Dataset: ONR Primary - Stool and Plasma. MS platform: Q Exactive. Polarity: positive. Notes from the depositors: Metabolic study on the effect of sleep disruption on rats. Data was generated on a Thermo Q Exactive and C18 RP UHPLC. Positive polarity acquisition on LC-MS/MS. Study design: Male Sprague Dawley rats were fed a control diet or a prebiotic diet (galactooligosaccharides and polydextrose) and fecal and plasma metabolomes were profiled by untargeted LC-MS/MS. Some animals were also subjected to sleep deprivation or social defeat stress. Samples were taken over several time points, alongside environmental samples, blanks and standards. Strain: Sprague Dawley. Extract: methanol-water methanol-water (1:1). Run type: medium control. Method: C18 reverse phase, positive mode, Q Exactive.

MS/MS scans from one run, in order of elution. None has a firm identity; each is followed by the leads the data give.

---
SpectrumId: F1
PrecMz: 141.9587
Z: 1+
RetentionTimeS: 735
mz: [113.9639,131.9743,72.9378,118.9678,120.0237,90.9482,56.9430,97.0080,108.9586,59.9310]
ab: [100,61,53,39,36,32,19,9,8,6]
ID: Likely inorganic or metal-containing ion. (p = 0.80)

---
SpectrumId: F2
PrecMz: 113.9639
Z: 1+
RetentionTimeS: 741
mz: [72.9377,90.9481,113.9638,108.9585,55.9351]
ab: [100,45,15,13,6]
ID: Probably not a sample metabolite as such: iron adduct ion, FeC2H4NO+. (p = 0.97)

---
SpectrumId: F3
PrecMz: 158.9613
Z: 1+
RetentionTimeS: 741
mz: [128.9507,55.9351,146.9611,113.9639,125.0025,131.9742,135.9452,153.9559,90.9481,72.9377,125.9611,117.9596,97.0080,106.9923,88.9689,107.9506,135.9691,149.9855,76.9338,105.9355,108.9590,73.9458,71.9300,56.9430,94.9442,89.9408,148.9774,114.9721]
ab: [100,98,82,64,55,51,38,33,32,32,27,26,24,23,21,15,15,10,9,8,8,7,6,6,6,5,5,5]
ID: Likely inorganic or metal-containing ion. (p = 0.80)

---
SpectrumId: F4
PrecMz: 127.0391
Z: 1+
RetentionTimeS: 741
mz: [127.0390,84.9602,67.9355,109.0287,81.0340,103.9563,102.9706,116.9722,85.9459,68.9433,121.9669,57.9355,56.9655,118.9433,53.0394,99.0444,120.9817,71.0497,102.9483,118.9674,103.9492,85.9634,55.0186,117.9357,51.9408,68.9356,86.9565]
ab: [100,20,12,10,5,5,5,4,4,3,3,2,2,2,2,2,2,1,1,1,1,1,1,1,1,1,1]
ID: Tentative composition C6H7O3+.

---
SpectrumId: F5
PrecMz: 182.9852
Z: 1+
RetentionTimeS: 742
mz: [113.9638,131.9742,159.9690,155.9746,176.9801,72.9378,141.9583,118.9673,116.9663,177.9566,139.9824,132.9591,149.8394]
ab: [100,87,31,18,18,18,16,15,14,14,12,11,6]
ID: Likely inorganic or metal-containing ion. (p = 0.80)

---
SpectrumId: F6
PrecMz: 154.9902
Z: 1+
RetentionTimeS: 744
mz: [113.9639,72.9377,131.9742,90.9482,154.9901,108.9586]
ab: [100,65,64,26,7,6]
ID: Likely inorganic or metal-containing ion. (p = 0.80)

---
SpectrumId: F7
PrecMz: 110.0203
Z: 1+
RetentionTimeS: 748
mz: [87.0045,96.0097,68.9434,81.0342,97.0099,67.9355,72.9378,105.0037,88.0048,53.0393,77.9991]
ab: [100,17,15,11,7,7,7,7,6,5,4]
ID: Probably not a sample metabolite as such: magnesium adduct ion, MgC2H4N3O+. A better scan would help confirm this. (p = 0.90)
